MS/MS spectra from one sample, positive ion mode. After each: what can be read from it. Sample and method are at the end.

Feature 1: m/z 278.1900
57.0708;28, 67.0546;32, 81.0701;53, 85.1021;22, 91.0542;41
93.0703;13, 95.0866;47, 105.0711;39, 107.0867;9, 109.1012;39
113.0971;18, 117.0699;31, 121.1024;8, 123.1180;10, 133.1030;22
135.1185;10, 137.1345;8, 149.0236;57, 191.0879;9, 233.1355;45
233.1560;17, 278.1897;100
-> Ion formula C20H24N+; adduct and structure open. Likely class: Dibenzocycloheptenes. RT = 268 s.
Fragment ions: m/z 57.0708 C4H9+; m/z 67.0546 C5H7+; m/z 81.0701 C6H9+; m/z 85.1021 C6H13+; m/z 91.0542 C7H7+; m/z 93.0703 C7H9+; m/z 95.0866 C7H11+; m/z 105.0711 C8H9+; m/z 107.0867 C8H11+; m/z 109.1012 C8H13+; m/z 117.0699 C9H9+; m/z 121.1024 C9H13+; m/z 123.1180 C9H15+; m/z 278.1897 precursor

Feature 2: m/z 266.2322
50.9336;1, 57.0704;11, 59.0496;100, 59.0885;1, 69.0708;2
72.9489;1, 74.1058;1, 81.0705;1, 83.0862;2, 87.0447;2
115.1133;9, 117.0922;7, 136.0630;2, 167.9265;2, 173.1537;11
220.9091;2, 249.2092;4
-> [M+NH4]+ of C13H28O4; a weak lead is Tri(propylene glycol) butyl ether, CCCCOCC(C)OCC(C)OCC(C)O or something close to it. Likely class: Organooxygen compounds. RT = 244 s.
Fragment ions: m/z 57.0704 C4H9+; m/z 59.0496 C3H7O+; m/z 117.0922 C6H13O2+; m/z 173.1537 C10H21O2+
Possible structures for C13H28O4 [M+NH4]+ (probability): 0.37 Tri(propylene glycol) butyl ether, CCCCOCC(C)OCC(C)OCC(C)O; 0.14 3-[3-(3-butoxypropoxy)propoxy]propan-1-ol, CCCCOCCCOCCCOCCCO; 0.49 something else

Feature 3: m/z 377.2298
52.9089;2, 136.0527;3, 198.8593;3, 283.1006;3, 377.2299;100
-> Best ion formula, uncertain: C20H34NaO5+. RT = 270 s

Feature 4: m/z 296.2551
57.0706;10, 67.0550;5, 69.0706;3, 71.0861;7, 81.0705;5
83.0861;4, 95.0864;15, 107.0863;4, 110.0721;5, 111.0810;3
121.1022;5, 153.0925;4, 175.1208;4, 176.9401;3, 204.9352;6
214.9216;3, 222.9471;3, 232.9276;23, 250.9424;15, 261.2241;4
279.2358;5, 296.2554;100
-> Likely inorganic or metal-containing ion. A better scan would help confirm this. RT = 261 s

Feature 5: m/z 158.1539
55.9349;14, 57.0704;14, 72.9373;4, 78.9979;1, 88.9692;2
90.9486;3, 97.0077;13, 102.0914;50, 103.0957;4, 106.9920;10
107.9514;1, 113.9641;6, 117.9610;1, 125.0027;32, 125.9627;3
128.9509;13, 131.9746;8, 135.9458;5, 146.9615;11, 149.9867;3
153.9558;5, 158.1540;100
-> C9H20NO+; most likely C9H19NO as [M+H]+. No structure assigned. RT = 245 s

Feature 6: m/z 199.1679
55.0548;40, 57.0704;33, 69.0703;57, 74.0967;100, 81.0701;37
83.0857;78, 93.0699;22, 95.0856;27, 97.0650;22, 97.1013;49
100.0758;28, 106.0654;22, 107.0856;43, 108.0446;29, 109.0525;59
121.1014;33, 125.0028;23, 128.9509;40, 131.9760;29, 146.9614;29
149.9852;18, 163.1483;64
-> Ion formula C12H23O2+; adduct and structure open. RT = 267 s.
Fragment ions: m/z 55.0548 C4H7+; m/z 57.0704 C4H9+; m/z 69.0703 C5H9+; m/z 81.0701 C6H9+; m/z 83.0857 C6H11+; m/z 93.0699 C7H9+; m/z 95.0856 C7H11+; m/z 97.0650 C6H9O+; m/z 97.1013 C7H13+; m/z 107.0856 C8H11+; m/z 121.1014 C9H13+; m/z 163.1483 C12H19+
Possible structures (probability): 0.30 5-Dodecanolide, CCCCCCCC1CCCC(=O)O1 as [M+H]+; 0.03 3-hydroxylauric acid, CCCCCCCCCC(O)CC(=O)O as [M+H-H2O]+; 0.67 something else

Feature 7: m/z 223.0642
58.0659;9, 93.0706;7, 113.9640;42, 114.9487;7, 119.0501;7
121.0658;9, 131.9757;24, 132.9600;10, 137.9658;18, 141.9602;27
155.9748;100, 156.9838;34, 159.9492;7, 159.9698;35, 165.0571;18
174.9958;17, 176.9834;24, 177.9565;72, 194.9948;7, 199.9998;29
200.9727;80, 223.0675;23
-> Likely inorganic or metal-containing ion. A better scan would help confirm this. RT = 249 s

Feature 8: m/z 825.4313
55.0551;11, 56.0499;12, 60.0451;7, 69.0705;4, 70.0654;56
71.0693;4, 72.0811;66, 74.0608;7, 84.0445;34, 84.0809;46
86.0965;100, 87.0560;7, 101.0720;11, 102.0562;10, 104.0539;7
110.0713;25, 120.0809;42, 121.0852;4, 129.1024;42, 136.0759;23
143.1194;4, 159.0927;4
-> Small ions: 120.0809 C8H10N+, 102.0562 C4H8NO2+, 101.0720 C4H9N2O+, 87.0560 C3H7N2O+, 86.0965 C5H12N+, 84.0809 C5H10N+, 84.0445 C4H6NO+, 74.0608 C3H8NO+, 72.0811 C4H10N+, 70.0654 C4H8N+, 60.0451 C2H6NO+, 56.0499 C3H6N+, 55.0551 C4H7+. Often a marker: 120.0809 (phenylalanine immonium), 86.0965 (leucine or isoleucine immonium), 84.0809 (lysine or pipecolate immonium); isomers are possible. No formula scored well. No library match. RT = 243 s

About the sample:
Source: Mus musculus
Instrument: Q-Exactive
Preparation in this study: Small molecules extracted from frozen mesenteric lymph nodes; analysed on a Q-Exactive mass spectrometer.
Medium: high-fat diet
Genotype: LDLR knockout
Treatment: room air control
Time: 6 weeks
Latitude and longitude as deposited: 32.84 N, 117.26 W
Material: mesenteric lymph node
Project: Mouse Mesenteric Lymph Node Metabolites
Tags: Mouse, Lymph Node
MassIVE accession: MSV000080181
